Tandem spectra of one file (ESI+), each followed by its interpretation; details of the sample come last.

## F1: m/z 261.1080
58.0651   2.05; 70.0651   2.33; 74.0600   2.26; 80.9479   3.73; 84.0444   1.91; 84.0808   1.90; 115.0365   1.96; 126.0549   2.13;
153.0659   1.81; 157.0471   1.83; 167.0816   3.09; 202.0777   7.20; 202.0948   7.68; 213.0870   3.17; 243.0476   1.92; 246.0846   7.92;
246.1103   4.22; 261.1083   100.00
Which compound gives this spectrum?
Ion formula probably C10H17N2O6+. The call may need more than this one scan. Elutes at 0.8 min.
Peaks: m/z 58.0651 C3H8N+; m/z 70.0651 C4H8N+; m/z 74.0600 C3H8NO+; m/z 84.0444 C4H6NO+; m/z 84.0808 C5H10N+; m/z 126.0549 C6H8NO2+; m/z 153.0659 C7H9N2O2+; m/z 167.0816 C8H11N2O2+ (C2H6O4 lost); m/z 213.0870 C9H13N2O4+ (CH4O2 lost); m/z 246.0846 C9H14N2O6+•; m/z 261.1083 C10H17N2O6+ (precursor)

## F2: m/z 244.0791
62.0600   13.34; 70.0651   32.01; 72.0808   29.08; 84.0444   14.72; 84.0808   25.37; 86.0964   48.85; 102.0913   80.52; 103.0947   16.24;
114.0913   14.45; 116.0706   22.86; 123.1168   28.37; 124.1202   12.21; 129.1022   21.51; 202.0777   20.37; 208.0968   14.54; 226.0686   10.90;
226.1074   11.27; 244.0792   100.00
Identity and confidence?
Ion C8H15NNaO6+, likely [M+Na]+ of C8H15NO6; structure open. Elutes at 0.8 min.
Peaks: m/z 62.0600 C2H8NO+; m/z 70.0651 C4H8N+; m/z 72.0808 C4H10N+; m/z 84.0444 C4H6NO+; m/z 84.0808 C5H10N+; m/z 86.0964 C5H12N+; m/z 102.0913 C5H12NO+; m/z 114.0913 C6H12NO+; m/z 116.0706 C5H10NO2+; m/z 226.0686 C8H13NNaO5+ (H2O lost); m/z 244.0792 C8H15NNaO6+ (precursor)

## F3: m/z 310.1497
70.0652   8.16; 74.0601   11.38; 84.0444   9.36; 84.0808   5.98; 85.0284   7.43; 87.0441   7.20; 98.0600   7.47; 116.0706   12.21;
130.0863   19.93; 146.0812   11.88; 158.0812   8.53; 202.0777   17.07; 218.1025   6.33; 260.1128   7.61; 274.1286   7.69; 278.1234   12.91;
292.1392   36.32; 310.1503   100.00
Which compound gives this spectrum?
Neutral losses: H2O to 292.1392, CH4O to 278.1234, 2 H2O to 274.1286, C6H12O6 to 130.0863. Small ions: 158.0812 C7H12NO3+, 146.0812 C6H12NO3+, 130.0863 C6H12NO2+, 116.0706 C5H10NO2+, 98.0600 C5H8NO+, 87.0441 C4H7O2+, 85.0284 C4H5O2+, 84.0808 C5H10N+, 84.0444 C4H6NO+, 74.0601 C3H8NO+, 70.0652 C4H8N+. Commonly read as 84.0808 (lysine or pipecolate immonium), 84.0444 (glutamate or glutamine fragment), 70.0652 (proline immonium), though other structures fit. Elutes at 0.8 min.

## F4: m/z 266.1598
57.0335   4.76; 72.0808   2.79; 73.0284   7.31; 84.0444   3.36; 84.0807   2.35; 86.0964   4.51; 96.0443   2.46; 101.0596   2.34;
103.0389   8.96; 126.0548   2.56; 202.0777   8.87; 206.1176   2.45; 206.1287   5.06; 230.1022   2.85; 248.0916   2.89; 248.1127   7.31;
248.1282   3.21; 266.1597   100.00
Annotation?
Ion formula probably C11H24NO6+. The call may need more than this one scan. Elutes at 0.8 min.
Peaks: m/z 57.0335 C3H5O+; m/z 72.0808 C4H10N+; m/z 73.0284 C3H5O2+; m/z 84.0444 C4H6NO+; m/z 84.0807 C5H10N+; m/z 86.0964 C5H12N+; m/z 96.0443 C5H6NO+; m/z 101.0596 C5H9O2+; m/z 103.0389 C4H7O3+; m/z 126.0548 C6H8NO2+; m/z 266.1597 C11H24NO6+ (precursor)

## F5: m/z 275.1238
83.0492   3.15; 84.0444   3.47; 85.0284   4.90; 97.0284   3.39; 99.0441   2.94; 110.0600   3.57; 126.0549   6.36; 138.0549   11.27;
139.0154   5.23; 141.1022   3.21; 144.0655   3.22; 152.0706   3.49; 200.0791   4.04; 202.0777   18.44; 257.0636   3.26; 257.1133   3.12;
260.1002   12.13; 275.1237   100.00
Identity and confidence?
Ion C11H19N2O6+, likely [M+H]+ of C11H18N2O6; structure open. This scan alone may not settle the call. Elutes at 0.8 min.
Peaks: m/z 83.0492 C5H7O+; m/z 84.0444 C4H6NO+; m/z 85.0284 C4H5O2+; m/z 97.0284 C5H5O2+; m/z 99.0441 C5H7O2+; m/z 110.0600 C6H8NO+; m/z 126.0549 C6H8NO2+; m/z 138.0549 C7H8NO2+; m/z 141.1022 C7H13N2O+; m/z 144.0655 C6H10NO3+; m/z 152.0706 C8H10NO2+; m/z 200.0791 C8H12N2O4+•; m/z 257.1133 C11H17N2O5+ (H2O lost); m/z 260.1002 C10H16N2O6+•; m/z 275.1237 C11H19N2O6+ (precursor)

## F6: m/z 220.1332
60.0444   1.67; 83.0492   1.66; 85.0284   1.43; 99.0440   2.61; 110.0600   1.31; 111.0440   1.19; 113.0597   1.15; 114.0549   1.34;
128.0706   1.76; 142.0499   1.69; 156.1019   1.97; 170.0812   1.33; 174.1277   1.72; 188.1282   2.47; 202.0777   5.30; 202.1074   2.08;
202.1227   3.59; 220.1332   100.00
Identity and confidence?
Ion C13H18NO2+, likely [M+H]+ of C13H17NO2; structure open. Elutes at 0.9 min.
Peaks: m/z 60.0444 C2H6NO+; m/z 83.0492 C5H7O+; m/z 85.0284 C4H5O2+; m/z 99.0440 C5H7O2+; m/z 110.0600 C6H8NO+; m/z 111.0440 C6H7O2+; m/z 113.0597 C6H9O2+; m/z 114.0549 C5H8NO2+; m/z 128.0706 C6H10NO2+ (C7H8 lost); m/z 156.1019 C8H14NO2+ (C5H4 lost); m/z 174.1277 C12H16N+ (CH2O2 lost); m/z 202.1227 C13H16NO+ (H2O lost); m/z 220.1332 C13H18NO2+ (precursor)

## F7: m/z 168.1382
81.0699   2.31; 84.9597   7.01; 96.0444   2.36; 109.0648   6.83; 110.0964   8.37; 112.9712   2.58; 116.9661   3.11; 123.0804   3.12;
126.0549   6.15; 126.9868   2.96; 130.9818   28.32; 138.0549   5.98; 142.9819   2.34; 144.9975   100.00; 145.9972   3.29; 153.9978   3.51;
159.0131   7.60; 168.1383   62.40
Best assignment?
Ion formula probably C10H18NO+. The call may need more than this one scan. Much of the strong signal is not assigned to this ion. Elutes at 0.9 min.

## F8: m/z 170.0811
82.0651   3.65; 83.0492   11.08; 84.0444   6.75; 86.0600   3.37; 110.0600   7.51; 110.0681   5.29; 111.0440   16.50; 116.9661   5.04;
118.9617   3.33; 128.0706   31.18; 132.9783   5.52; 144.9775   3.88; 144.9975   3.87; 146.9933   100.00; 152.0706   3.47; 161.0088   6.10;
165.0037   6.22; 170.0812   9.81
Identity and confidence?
Ion formula C8H12NO3+; adduct and structure open. Elutes at 0.9 min.

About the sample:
Instrument: Orbitrap Exploris 120
Preparation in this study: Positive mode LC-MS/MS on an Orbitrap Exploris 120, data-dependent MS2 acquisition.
Run details: method: positive mode, MS2, Orbitrap Exploris 120; material: algal extract mixed with marine dissolved organic matter
Project: DOM Interlab LCMS Study - Lab 19
